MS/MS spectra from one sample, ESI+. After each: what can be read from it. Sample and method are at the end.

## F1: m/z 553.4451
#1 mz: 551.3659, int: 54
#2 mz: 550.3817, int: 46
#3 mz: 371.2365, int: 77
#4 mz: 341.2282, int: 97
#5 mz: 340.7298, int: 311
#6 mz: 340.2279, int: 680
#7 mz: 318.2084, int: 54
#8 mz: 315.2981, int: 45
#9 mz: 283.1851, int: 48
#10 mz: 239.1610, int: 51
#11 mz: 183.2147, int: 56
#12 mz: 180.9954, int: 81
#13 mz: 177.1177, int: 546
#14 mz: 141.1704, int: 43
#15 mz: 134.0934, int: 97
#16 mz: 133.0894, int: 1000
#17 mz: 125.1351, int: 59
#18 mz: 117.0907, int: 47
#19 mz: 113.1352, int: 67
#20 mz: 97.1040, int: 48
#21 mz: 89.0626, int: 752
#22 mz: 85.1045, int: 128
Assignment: Tentative composition C28H61N2O8+. This ion alone may not settle the call. Some main peaks are unassigned, so the spectrum may be mixed. Retention 7.5 min.

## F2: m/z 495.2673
#1 mz: 495.2653, int: 1000 precursor
#2 mz: 493.3452, int: 83
#3 mz: 477.3517, int: 31
#4 mz: 441.2118, int: 42
#5 mz: 440.2060, int: 195
#6 mz: 439.2021, int: 689 C26H32O4P+ (C4H8 lost)
#7 mz: 384.1431, int: 30
#8 mz: 383.1406, int: 294 C22H24O4P+
#9 mz: 327.0756, int: 101 C18H16O4P+
#10 mz: 283.1816, int: 29
#11 mz: 177.1150, int: 38
#12 mz: 133.0884, int: 51
#13 mz: 89.0626, int: 54
Assignment: Tentatively tris(4-tert-butylphenyl) phosphate, CC(C)(C)c1ccc(OP(=O)(Oc2ccc(C(C)(C)C)cc2)Oc2ccc(C(C)(C)C)cc2)cc1 (C30H39O4P, [M+H]+). Likely class: Organic phosphoric acids and derivatives. Confidence 0.64. Retention 7.9 min.
Structure candidates for C30H39O4P [M+H]+, most likely first: tris(4-tert-butylphenyl) phosphate, CC(C)(C)c1ccc(OP(=O)(Oc2ccc(C(C)(C)C)cc2)Oc2ccc(C(C)(C)C)cc2)cc1, p=64%; Tris(tert-butylphenyl) phosphate, CC(C)(C)c1ccccc1OP(=O)(Oc1ccccc1C(C)(C)C)Oc1ccccc1C(C)(C)C, p=4%; tris(3-tert-butylphenyl) phosphate, CC(C)(C)c1cccc(OP(=O)(Oc2cccc(C(C)(C)C)c2)Oc2cccc(C(C)(C)C)c2)c1, p=3%; none of these, p=29%

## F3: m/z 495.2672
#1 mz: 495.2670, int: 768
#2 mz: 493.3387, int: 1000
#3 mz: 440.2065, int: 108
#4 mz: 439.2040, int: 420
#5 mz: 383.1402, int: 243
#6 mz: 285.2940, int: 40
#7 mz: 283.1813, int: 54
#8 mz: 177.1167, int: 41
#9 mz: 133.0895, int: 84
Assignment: The ion is C30H40O4P+. A better scan would help confirm this. Retention 8.0 min.

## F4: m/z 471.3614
#1 mz: 469.3417, int: 327
#2 mz: 453.3479, int: 272 C29H45N2O2+ (H2O lost)
#3 mz: 437.3475, int: 341
#4 mz: 411.3361, int: 1000 C27H43N2O+ (C2H4O2 lost)
#5 mz: 383.3393, int: 295
#6 mz: 369.3230, int: 427
#7 mz: 341.2983, int: 338 C23H37N2+
#8 mz: 339.2733, int: 226
#9 mz: 261.1180, int: 281
#10 mz: 231.0189, int: 298
#11 mz: 203.0258, int: 226
#12 mz: 179.0061, int: 226
#13 mz: 161.1347, int: 318 C12H17+
#14 mz: 151.0050, int: 309
#15 mz: 147.1177, int: 447 C11H15+
#16 mz: 145.1040, int: 223
#17 mz: 121.1030, int: 269 C9H13+
#18 mz: 113.0244, int: 828 C5H5O3+
Assignment: Tentative composition C29H47N2O3+. A better scan would help confirm this. Confidence 0.76. Retention 8.0 min.

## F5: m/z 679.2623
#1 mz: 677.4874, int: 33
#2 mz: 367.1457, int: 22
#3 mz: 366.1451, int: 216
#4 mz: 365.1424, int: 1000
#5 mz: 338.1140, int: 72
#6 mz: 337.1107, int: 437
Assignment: Formula candidates: C33H43O15+ (score 0.28, explains 90%). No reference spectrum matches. Retention 8.2 min.

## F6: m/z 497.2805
#1 mz: 497.2814, int: 1000 precursor
#2 mz: 495.5791, int: 181
#3 mz: 495.3284, int: 96
#4 mz: 494.5749, int: 435
#5 mz: 442.2262, int: 101
#6 mz: 441.2163, int: 385 C20H33N4O5S+ (C4H8 lost)
#7 mz: 365.1962, int: 148 C21H25N4O2+
#8 mz: 295.2321, int: 109 C12H31N4O4+
#9 mz: 285.0255, int: 79
#10 mz: 277.2167, int: 73 C18H29O2+
#11 mz: 269.1395, int: 91
#12 mz: 261.1084, int: 86 C14H17N2OS+
#13 mz: 249.2278, int: 84 C11H29N4O2+
#14 mz: 177.1195, int: 74
#15 mz: 147.1185, int: 68 C11H15+
Assignment: Ion C24H41N4O5S+, likely [M+H]+ of C24H40N4O5S; structure open. A better scan would help confirm this. Confidence 0.74. Retention 8.2 min.
Structure candidates for C24H40N4O5S [M+H]+, most likely first: Cc1c(C)c(S(=O)(=O)NC(N)=NCCCC(N)C(=O)OC(C)(C)C)c(C)c2c1OC(C)(C)CC2, p=35%; Cc1c(C)c(S(=O)(=O)NC(N)=NCCCCNC(=O)OC(C)(C)C)c(C)c2c1OC(C)(C)CC2, p=4%; none of these, p=61%

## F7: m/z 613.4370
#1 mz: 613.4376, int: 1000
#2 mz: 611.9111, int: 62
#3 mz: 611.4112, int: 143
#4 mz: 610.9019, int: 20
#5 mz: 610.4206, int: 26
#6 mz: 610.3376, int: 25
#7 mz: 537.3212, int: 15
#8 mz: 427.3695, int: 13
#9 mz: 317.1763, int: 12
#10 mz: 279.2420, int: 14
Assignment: Tentative composition C32H62NaO9+. This ion alone may not settle the call. Retention 8.6 min.

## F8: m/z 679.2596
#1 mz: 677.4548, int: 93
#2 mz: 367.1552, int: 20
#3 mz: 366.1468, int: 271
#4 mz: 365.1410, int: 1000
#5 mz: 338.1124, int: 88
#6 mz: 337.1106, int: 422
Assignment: Formula candidates: C33H43O15+ (score 0.31, explains 82%). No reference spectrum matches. Retention 8.7 min.

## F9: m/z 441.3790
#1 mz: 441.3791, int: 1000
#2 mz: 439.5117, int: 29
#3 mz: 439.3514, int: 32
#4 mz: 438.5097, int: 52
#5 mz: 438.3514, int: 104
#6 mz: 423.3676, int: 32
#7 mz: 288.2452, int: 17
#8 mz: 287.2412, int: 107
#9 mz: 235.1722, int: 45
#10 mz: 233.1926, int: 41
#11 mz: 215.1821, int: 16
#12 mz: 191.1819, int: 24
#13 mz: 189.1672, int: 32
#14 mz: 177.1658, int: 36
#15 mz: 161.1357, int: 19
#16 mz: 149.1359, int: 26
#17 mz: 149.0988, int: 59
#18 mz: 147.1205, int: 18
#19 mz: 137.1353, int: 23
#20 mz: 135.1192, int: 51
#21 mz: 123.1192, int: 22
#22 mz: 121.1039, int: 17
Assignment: Losses from the precursor: H2O to 423.3676. No confident formula. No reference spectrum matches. Retention 8.9 min.

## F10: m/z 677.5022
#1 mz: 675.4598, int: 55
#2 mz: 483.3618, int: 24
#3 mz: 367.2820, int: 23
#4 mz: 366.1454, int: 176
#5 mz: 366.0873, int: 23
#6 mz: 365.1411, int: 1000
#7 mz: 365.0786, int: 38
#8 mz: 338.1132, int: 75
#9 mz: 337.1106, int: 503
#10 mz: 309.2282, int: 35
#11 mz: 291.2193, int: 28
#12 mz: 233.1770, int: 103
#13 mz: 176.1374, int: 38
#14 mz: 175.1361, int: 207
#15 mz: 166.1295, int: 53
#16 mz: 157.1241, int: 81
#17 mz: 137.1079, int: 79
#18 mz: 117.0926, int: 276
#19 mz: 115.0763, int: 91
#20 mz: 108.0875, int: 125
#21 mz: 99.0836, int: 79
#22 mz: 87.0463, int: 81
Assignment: Tentative composition C37H70N2NaO7+. A better scan would help confirm this. Retention 9.0 min.

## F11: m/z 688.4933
#1 mz: 679.4680, int: 600
#2 mz: 622.4324, int: 211
#3 mz: 621.4261, int: 564
#4 mz: 564.3841, int: 291
#5 mz: 563.3839, int: 651 C29H55O10+
#6 mz: 506.3425, int: 231
#7 mz: 505.3430, int: 931 C26H49O9+
#8 mz: 503.3270, int: 191 C26H47O9+
#9 mz: 448.3052, int: 242
#10 mz: 447.2999, int: 1000 C23H43O8+
#11 mz: 390.2614, int: 208
#12 mz: 389.2571, int: 865 C20H37O7+
#13 mz: 371.2429, int: 204 C20H35O6+
#14 mz: 331.2134, int: 362 C17H31O6+
#15 mz: 313.2034, int: 392 C17H29O5+
#16 mz: 233.1798, int: 387
#17 mz: 186.1266, int: 212 C13H16N+
#18 mz: 175.1359, int: 630
#19 mz: 157.1234, int: 234 C9H17O2+
#20 mz: 157.1064, int: 315
#21 mz: 117.0932, int: 902
#22 mz: 115.0759, int: 304 C6H11O2+
Assignment: Tentative composition C37H70NO10+. This ion alone may not settle the call. Confidence 0.56. Retention 9.0 min.

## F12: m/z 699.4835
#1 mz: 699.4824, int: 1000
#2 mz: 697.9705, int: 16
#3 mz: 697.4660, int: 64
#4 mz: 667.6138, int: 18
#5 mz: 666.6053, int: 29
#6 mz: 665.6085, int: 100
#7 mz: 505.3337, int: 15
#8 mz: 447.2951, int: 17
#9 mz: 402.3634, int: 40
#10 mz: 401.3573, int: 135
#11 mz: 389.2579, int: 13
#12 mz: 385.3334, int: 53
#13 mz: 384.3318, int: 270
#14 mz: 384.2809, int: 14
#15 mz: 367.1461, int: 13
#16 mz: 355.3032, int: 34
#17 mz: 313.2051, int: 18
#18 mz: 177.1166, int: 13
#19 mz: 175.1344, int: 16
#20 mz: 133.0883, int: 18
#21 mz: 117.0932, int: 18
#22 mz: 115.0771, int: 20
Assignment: Tentative composition C38H69NO8P+. The selected precursor is its M+1 isotope peak. Retention 9.1 min.

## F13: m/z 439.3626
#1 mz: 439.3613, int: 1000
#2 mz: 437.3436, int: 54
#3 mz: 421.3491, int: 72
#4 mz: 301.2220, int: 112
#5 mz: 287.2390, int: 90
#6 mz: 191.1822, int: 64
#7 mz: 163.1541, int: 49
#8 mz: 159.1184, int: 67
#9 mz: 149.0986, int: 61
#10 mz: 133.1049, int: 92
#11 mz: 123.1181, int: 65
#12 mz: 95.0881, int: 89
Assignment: The ion is C30H47O2+. A better scan would help confirm this. Retention 9.1 min.

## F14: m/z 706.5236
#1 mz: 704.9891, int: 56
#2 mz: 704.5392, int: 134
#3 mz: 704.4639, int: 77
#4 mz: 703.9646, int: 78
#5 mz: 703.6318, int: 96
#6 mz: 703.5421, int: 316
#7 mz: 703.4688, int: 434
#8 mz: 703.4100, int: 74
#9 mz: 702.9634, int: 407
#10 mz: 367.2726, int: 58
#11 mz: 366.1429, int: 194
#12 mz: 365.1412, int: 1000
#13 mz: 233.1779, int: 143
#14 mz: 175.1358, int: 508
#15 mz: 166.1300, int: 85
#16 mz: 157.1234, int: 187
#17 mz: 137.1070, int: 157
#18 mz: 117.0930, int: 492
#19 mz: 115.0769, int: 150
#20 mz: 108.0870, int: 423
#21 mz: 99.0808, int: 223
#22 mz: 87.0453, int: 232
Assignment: Tentative composition C41H73NO6P+. This ion alone may not settle the call. Retention 9.2 min.

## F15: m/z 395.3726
#1 mz: 395.3724, int: 738 precursor
#2 mz: 213.1673, int: 213
#3 mz: 199.1507, int: 188 C15H19+
#4 mz: 185.1361, int: 130
#5 mz: 173.1344, int: 283 C13H17+
#6 mz: 161.1346, int: 267 C12H17+
#7 mz: 159.1190, int: 884 C12H15+
#8 mz: 157.1033, int: 214 C12H13+
#9 mz: 147.1188, int: 606 C11H15+
#10 mz: 145.1028, int: 1000 C11H13+
#11 mz: 135.1180, int: 173 C10H15+
#12 mz: 133.1028, int: 462 C10H13+
#13 mz: 131.0872, int: 308 C10H11+
#14 mz: 123.1179, int: 168 C9H15+
#15 mz: 121.1027, int: 127 C9H13+
#16 mz: 119.0871, int: 178 C9H11+
#17 mz: 117.0713, int: 164 C9H9+
#18 mz: 109.1026, int: 218 C8H13+
#19 mz: 107.0863, int: 180 C8H11+
#20 mz: 105.0717, int: 271 C8H9+
#21 mz: 95.0870, int: 248 C7H11+
#22 mz: 81.0713, int: 257 C6H9+
Assignment: Tentative composition C29H47+. A better scan would help confirm this. Confidence 0.82. Retention 9.2 min.
Structure candidates, most likely first: Ikshusterol, CCC(CCC(C)C1CCC2C3C(O)C=C4CC(O)CCC4(C)C3CCC12C)C(C)C as [M+H-2H2O]+, p=13%; Stigmast-4-ene-3,6-diol, CCC(CCC(C)C1CCC2C3CC(O)C4=CC(O)CCC4(C)C3CCC12C)C(C)C as [M+H-2H2O]+, p=3%; CCC(CCC(C)C1CCC2C3C=CC4=CC=CCC4(C)C3CCC12C)C(C)C as [M+H]+, p=3%; none of these, p=81%

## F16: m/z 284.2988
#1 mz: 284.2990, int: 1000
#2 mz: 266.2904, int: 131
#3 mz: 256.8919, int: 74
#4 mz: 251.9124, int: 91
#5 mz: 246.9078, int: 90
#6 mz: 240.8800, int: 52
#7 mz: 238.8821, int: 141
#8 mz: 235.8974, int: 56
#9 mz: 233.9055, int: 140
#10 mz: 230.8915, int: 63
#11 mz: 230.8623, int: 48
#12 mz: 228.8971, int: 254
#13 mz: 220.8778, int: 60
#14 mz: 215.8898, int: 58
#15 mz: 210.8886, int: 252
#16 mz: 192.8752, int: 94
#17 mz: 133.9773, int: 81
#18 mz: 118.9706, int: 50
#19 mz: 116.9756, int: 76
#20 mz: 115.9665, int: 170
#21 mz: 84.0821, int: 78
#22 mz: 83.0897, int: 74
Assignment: Likely inorganic or metal-containing ion. Confidence 0.80. Retention 9.2 min.

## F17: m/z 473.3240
#1 mz: 473.3282, int: 53
#2 mz: 471.3331, int: 37
#3 mz: 418.2669, int: 46
#4 mz: 417.2595, int: 223 C25H38O3P+ (C4H8 lost)
#5 mz: 363.1786, int: 48
#6 mz: 362.2011, int: 287
#7 mz: 361.1971, int: 1000 C21H30O3P+
#8 mz: 307.1158, int: 81
#9 mz: 306.1380, int: 102
#10 mz: 305.1343, int: 518 C17H22O3P+
#11 mz: 250.0689, int: 38
#12 mz: 249.0720, int: 149
Assignment: Ion C29H46O3P+, likely [M+H]+ of C29H45O3P; structure open. Likely class: Benzene and substituted derivatives. A better scan would help confirm this. Confidence 0.87. Retention 9.3 min.
Structure candidates for C29H45O3P [M+H]+, most likely first: CC(C)(C)c1ccc(OP(C)(=O)Oc2ccc(C(C)(C)C)cc2C(C)(C)C)c(C(C)(C)C)c1, p=22%; bis(2,4-ditert-butylphenyl) methyl phosphite, COP(Oc1ccc(C(C)(C)C)cc1C(C)(C)C)Oc1ccc(C(C)(C)C)cc1C(C)(C)C, p=12%; Cc1cc(C(C)(C)C)c(OP(O)Oc2ccc(C(C)(C)C)cc2C(C)(C)C)c(C(C)(C)C)c1, p=10%; none of these, p=56%

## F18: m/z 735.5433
#1 mz: 731.9784, int: 90
#2 mz: 425.3196, int: 117
#3 mz: 367.2738, int: 144
#4 mz: 309.2290, int: 117
#5 mz: 291.2205, int: 155
#6 mz: 234.1819, int: 87
#7 mz: 233.1784, int: 507
#8 mz: 215.1664, int: 142
#9 mz: 204.1572, int: 83
#10 mz: 175.1350, int: 1000
#11 mz: 166.1302, int: 281
#12 mz: 159.1395, int: 111 C9H19O2+
#13 mz: 157.1249, int: 482
#14 mz: 137.1073, int: 401
#15 mz: 135.1013, int: 69 C6H15O3+
#16 mz: 118.0931, int: 91
#17 mz: 117.0928, int: 945 C6H13O2+
#18 mz: 115.0763, int: 496 C6H11O2+
#19 mz: 108.0869, int: 768
#20 mz: 99.0825, int: 345 C6H11O+
#21 mz: 87.0451, int: 357 C4H7O2+
#22 mz: 79.0664, int: 113
Assignment: Tentative composition C42H76N2O6P+. A better scan would help confirm this. Confidence 0.83. Retention 9.4 min.

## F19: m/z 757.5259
#1 mz: 757.5258, int: 1000 precursor
#2 mz: 755.4621, int: 6
#3 mz: 679.4680, int: 10
#4 mz: 621.4250, int: 10
#5 mz: 564.3839, int: 5
#6 mz: 563.3844, int: 13
#7 mz: 506.3445, int: 5
#8 mz: 505.3399, int: 13
#9 mz: 448.3062, int: 6
#10 mz: 447.2996, int: 20
#11 mz: 389.2579, int: 10
#12 mz: 331.2151, int: 5
#13 mz: 313.2007, int: 5
#14 mz: 186.1257, int: 11 C11H17NNa+
#15 mz: 175.1341, int: 6 C9H19O3+
#16 mz: 157.1054, int: 9
#17 mz: 117.0932, int: 10
Assignment: Tentative composition C42H75N2NaO6P+. This ion alone may not settle the call. Confidence 0.88. Retention 9.4 min.

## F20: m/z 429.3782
#1 mz: 429.3776, int: 1000 precursor
#2 mz: 412.3691, int: 90
#3 mz: 411.3671, int: 260 C29H47O+ (H2O lost)
#4 mz: 393.3561, int: 89 C29H45+ (2 H2O lost)
#5 mz: 253.1975, int: 42
#6 mz: 215.1464, int: 44
#7 mz: 187.1499, int: 40 C14H19+
#8 mz: 175.1150, int: 148
#9 mz: 173.1360, int: 39
#10 mz: 163.1503, int: 42 C12H19+
#11 mz: 163.1139, int: 67 C11H15O+
#12 mz: 159.1204, int: 83
#13 mz: 157.1034, int: 66
#14 mz: 147.1196, int: 76
#15 mz: 145.1037, int: 56
#16 mz: 137.1342, int: 37 C10H17+
#17 mz: 135.1181, int: 65 C10H15+
#18 mz: 123.1184, int: 50 C9H15+
#19 mz: 109.1034, int: 47
#20 mz: 107.0881, int: 45
#21 mz: 95.0870, int: 73 C7H11+
#22 mz: 81.0711, int: 63 C6H9+
Assignment: [M+H]+ of C29H48O2; a weak lead is CCC(CCC(C)C1CCC2C3C(=O)C=C4CC(O)CCC4(C)C3CCC12C)C(C)C or something close to it. Likely class: Steroids and steroid derivatives. Confidence 0.51. Retention 9.4 min.
Structure candidates for C29H48O2 [M+H]+, most likely first: CCC(CCC(C)C1CCC2C3C(=O)C=C4CC(O)CCC4(C)C3CCC12C)C(C)C, p=34%; CCC(CCC(C)C1CCC2C3C(C=O)=C4CC(O)CCC4(C)C3CCC12C)C(C)C, p=8%; Stigmastane-3,6-dione, CCC(CCC(C)C1CCC2C3CC(=O)C4CC(=O)CCC4(C)C3CCC12C)C(C)C, p=4%; none of these, p=54%

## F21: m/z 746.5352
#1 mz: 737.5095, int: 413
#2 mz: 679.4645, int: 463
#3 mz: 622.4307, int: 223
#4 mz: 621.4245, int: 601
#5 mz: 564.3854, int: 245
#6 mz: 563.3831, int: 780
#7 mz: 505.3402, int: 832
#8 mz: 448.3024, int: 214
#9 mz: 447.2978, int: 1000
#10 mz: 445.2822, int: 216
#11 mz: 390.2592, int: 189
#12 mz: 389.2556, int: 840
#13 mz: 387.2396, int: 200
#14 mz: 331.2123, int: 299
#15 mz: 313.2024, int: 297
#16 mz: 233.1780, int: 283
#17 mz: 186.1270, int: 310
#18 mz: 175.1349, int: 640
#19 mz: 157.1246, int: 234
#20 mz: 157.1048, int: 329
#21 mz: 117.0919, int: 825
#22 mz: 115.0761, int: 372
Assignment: No confident formula. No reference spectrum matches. Retention 9.4 min.

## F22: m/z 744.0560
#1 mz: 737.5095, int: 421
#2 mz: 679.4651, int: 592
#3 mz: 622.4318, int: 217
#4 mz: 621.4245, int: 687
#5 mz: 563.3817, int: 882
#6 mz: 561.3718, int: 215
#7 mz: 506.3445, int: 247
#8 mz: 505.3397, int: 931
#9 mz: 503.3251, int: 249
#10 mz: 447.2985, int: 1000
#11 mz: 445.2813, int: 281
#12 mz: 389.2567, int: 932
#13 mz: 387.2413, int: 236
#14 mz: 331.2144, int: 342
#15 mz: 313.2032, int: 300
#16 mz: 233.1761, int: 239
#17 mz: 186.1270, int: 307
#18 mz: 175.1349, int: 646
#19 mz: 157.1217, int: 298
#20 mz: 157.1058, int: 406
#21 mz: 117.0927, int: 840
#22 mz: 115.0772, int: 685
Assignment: By mass alone: 115.0772 C6H11O2+. No confident formula. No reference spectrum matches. Retention 9.4 min.

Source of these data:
Organism: Homo sapiens
Mass spectrometer: maXis
Preparation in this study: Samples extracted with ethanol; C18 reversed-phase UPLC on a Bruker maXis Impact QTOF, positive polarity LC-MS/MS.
Method: C18 RP-UPLC maXis Impact positive mode
Clinical group: healthy late preterm infant
Material: skin swab
Tags: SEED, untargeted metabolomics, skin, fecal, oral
